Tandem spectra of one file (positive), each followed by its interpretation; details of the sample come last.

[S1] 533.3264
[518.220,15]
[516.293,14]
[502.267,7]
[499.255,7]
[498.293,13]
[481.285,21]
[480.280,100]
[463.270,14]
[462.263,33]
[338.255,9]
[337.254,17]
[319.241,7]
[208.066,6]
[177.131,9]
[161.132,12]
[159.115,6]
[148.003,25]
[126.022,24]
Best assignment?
Likely taurohyocholic acid, CC(CCC(=O)NCCS(=O)(=O)O)C1CCC2C3C(O)C(O)C4CC(O)CCC4(C)C3CCC12C or a close isomer (C26H45NO7S, [M+NH4]+). Class: Steroids and steroid derivatives. Observed at 324 s.
Ranked candidates for C26H45NO7S [M+NH4]+: 18% taurohyocholic acid, CC(CCC(=O)NCCS(=O)(=O)O)C1CCC2C3C(O)C(O)C4CC(O)CCC4(C)C3CCC12C; 6% CC(CCC(=O)NCCS(=O)(=O)O)C1CCC2C3(O)CCC4CC(O)CCC4(C)C3CC(O)C12C; 76% something else
Fragment ions: 126.022 C2H8NO3S+; 161.132 C12H17+; 177.131 C9H21OS+; 463.270 C23H43O7S+ loss of C3H6N2; 480.280 C26H42NO5S+ loss of 2 H2O + NH3

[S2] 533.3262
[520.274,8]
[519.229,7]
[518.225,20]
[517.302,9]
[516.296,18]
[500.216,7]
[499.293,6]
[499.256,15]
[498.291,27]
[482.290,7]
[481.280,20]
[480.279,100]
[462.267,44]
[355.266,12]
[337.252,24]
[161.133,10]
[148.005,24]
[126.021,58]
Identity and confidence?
[M+NH4]+ of C26H45NO7S; a weak lead is taurohyocholic acid, CC(CCC(=O)NCCS(=O)(=O)O)C1CCC2C3C(O)C(O)C4CC(O)CCC4(C)C3CCC12C or something close to it. Observed at 327 s.
Ranked candidates for C26H45NO7S [M+NH4]+: 12% taurohyocholic acid, CC(CCC(=O)NCCS(=O)(=O)O)C1CCC2C3C(O)C(O)C4CC(O)CCC4(C)C3CCC12C; 88% something else
Fragment ions: 126.021 C2H8NO3S+; 148.005 C4H6NO3S+; 161.133 C12H17+; 355.266 C21H39O2S+ loss of C5H10N2O5; 462.267 C26H40NO4S+ loss of H9NO3; 480.279 C26H42NO5S+ loss of 2 H2O + NH3; 498.291 C26H44NO6S+ loss of H2O + NH3; 516.296 C26H46NO7S+ loss of NH3

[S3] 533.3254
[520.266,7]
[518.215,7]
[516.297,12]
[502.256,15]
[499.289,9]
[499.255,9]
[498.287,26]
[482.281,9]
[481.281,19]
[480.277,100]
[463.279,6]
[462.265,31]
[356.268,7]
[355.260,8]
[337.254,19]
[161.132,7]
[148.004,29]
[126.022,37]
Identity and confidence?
[M+NH4]+ of C26H45NO7S; a weak lead is taurohyocholic acid, CC(CCC(=O)NCCS(=O)(=O)O)C1CCC2C3C(O)C(O)C4CC(O)CCC4(C)C3CCC12C or something close to it. Class: Steroids and steroid derivatives. Observed at 328 s.
Ranked candidates for C26H45NO7S [M+NH4]+: 12% taurohyocholic acid, CC(CCC(=O)NCCS(=O)(=O)O)C1CCC2C3C(O)C(O)C4CC(O)CCC4(C)C3CCC12C; 88% something else
Fragment ions: 126.022 C2H8NO3S+; 161.132 C12H17+; 462.265 C26H40NO4S+ loss of H9NO3; 480.277 C26H42NO5S+ loss of 2 H2O + NH3; 498.287 C26H44NO6S+ loss of H2O + NH3; 516.297 C26H46NO7S+ loss of NH3

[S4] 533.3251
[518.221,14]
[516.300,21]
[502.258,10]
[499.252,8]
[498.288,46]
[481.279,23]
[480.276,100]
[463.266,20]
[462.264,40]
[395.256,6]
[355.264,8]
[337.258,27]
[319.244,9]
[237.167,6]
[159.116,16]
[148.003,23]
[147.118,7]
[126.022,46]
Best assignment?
[M+NH4]+ of C26H45NO7S; a weak lead is taurohyocholic acid, CC(CCC(=O)NCCS(=O)(=O)O)C1CCC2C3C(O)C(O)C4CC(O)CCC4(C)C3CCC12C or something close to it. Observed at 329 s.
Ranked candidates for C26H45NO7S [M+NH4]+: 12% taurohyocholic acid, CC(CCC(=O)NCCS(=O)(=O)O)C1CCC2C3C(O)C(O)C4CC(O)CCC4(C)C3CCC12C; 88% something else
Fragment ions: 126.022 C2H8NO3S+; 159.116 C12H15+; 237.167 C15H25S+; 319.244 C21H35S+; 462.264 C26H40NO4S+ loss of H9NO3; 480.276 C26H42NO5S+ loss of 2 H2O + NH3; 498.288 C26H44NO6S+ loss of H2O + NH3; 516.300 C26H46NO7S+ loss of NH3

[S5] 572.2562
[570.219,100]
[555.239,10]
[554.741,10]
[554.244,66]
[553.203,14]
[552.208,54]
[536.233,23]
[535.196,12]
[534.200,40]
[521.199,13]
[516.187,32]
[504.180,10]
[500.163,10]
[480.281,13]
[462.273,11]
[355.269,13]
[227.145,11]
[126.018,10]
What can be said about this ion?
Precursor loses H2O to 554.244, 2 H2O to 536.233. Observed at 329 s.

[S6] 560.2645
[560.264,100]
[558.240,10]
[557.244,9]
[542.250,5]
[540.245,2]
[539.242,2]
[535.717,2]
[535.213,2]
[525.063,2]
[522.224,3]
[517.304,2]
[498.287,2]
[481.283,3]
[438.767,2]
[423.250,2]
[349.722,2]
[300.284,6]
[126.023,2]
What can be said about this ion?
Precursor loses H2O to 542.250. Observed at 330 s.

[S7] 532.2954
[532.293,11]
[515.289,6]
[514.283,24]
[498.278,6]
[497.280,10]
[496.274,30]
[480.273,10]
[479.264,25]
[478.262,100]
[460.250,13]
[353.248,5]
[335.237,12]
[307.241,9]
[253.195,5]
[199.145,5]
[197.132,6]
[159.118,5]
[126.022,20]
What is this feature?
[M+H]+ of C26H45NO8S; a weak lead is CC(CC(O)C(=O)NCCS(=O)(=O)O)C1CCC2C3C(O)CC4CC(O)CCC4(C)C3CC(O)C12C or something close to it. Observed at 332 s.
Ranked candidates for C26H45NO8S [M+H]+: 18% CC(CC(O)C(=O)NCCS(=O)(=O)O)C1CCC2C3C(O)CC4CC(O)CCC4(C)C3CC(O)C12C; 3% CC(CC(O)C(=O)NCCS(=O)(=O)O)C1CC(O)C2C3C(O)CC4CC(O)CCC4(C)C3CCC12C; 79% something else
Fragment ions: 126.022 C2H8NO3S+; 159.118 C12H15+; 197.132 C15H17+; 253.195 C19H25+; 307.241 C23H31+; 460.250 C26H38NO4S+ loss of H8O4; 478.262 C26H40NO5S+ loss of 3 H2O; 496.274 C26H42NO6S+ loss of 2 H2O; 514.283 C26H44NO7S+ loss of H2O; 532.293 C26H46NO8S+ (precursor)

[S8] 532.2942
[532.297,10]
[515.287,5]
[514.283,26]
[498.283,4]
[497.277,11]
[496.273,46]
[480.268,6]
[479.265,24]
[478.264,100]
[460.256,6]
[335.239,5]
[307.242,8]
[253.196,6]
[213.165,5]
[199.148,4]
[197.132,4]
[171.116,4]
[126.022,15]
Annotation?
[M+H]+ of C26H45NO8S; a weak lead is CC(CC(O)C(=O)NCCS(=O)(=O)O)C1CCC2C3C(O)CC4CC(O)CCC4(C)C3CC(O)C12C or something close to it. Observed at 333 s.
Ranked candidates for C26H45NO8S [M+H]+: 19% CC(CC(O)C(=O)NCCS(=O)(=O)O)C1CCC2C3C(O)CC4CC(O)CCC4(C)C3CC(O)C12C; 3% CC(CC(O)C(=O)NCCS(=O)(=O)O)C1CC(O)C2C3C(O)CC4CC(O)CCC4(C)C3CCC12C; 78% something else
Fragment ions: 126.022 C2H8NO3S+; 197.132 C15H17+; 199.148 C15H19+; 213.165 C13H25S+; 478.264 C26H40NO5S+ loss of 3 H2O; 496.273 C26H42NO6S+ loss of 2 H2O; 514.283 C26H44NO7S+ loss of H2O; 532.297 C26H46NO8S+ (precursor)

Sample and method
Instrument: maXis
Run type: pooled QC
Title: CalTech murine model autism study
